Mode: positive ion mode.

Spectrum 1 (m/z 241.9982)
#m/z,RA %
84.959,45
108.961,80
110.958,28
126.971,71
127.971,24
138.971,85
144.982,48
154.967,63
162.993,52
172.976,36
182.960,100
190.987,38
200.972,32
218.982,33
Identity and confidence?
Reads as inorganic or metal-containing ion. Confidence 0.80. Observed at 0.2 min.

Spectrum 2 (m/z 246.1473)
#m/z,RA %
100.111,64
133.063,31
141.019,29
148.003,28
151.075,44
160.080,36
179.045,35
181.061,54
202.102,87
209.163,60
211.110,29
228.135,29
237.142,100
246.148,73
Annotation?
Mass differences fit H2O to 228.135. Small ions: 100.111 C6H14N+. Formula: undetermined. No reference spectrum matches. Observed at 2.3 min.

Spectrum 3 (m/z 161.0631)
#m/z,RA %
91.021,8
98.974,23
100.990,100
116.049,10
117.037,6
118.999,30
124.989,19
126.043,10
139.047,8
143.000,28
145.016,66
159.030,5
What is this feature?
Probably not a sample metabolite as such: calcium adduct ion, CaC9H13+. Confidence 0.59. Observed at 2.7 min.

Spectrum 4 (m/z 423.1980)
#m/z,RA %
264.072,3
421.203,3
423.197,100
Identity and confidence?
Tentative composition C17H36KO9+. This ion alone may not settle the call. Observed at 3.4 min.

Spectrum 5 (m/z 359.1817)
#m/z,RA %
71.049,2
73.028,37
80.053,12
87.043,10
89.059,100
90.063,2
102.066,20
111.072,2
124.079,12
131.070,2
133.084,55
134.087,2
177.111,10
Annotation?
Small ions: 89.059 C4H9O2+, 87.043 C4H7O2+, 73.028 C3H5O2+. Often a marker: 89.059 (polyethylene glycol unit); isomers are possible. Formula candidates: C16H27N2O7+ (score 0.41, explains 71%). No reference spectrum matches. Observed at 3.8 min.

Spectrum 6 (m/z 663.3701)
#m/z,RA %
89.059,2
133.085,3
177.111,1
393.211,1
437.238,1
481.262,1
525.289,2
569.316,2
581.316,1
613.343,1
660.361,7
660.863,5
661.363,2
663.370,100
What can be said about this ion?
Small ions: 133.085 C6H13O3+, 89.059 C4H9O2+. Often a marker: 133.085 (polyethylene glycol unit), 89.059 (polyethylene glycol unit); isomers are possible. Formula: undetermined. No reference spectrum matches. Observed at 4.2 min.

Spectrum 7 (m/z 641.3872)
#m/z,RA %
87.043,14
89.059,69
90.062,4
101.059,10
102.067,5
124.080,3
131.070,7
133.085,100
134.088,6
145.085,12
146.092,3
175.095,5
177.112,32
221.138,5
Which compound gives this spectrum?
Small ions: 145.085 C7H13O3+, 133.085 C6H13O3+, 131.070 C6H11O3+, 101.059 C5H9O2+, 89.059 C4H9O2+, 87.043 C4H7O2+. Often a marker: 133.085 (polyethylene glycol unit), 89.059 (polyethylene glycol unit); isomers are possible. Formula: undetermined. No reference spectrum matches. Observed at 4.2 min.

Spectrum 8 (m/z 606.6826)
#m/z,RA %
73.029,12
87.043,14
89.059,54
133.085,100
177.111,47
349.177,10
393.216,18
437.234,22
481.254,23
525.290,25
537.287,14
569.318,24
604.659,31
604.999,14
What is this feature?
Small ions: 133.085 C6H13O3+, 89.059 C4H9O2+, 87.043 C4H7O2+. Often a marker: 133.085 (polyethylene glycol unit), 89.059 (polyethylene glycol unit); isomers are possible. Formula: undetermined. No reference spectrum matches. Observed at 4.4 min.

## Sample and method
Source given for the study: Marine Sediment
Acquired on: impact
Material: marine reef sediment
Extract: 50% methanol
Method: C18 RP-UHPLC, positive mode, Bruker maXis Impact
Study: SEED Sediment Samples Dec 2018
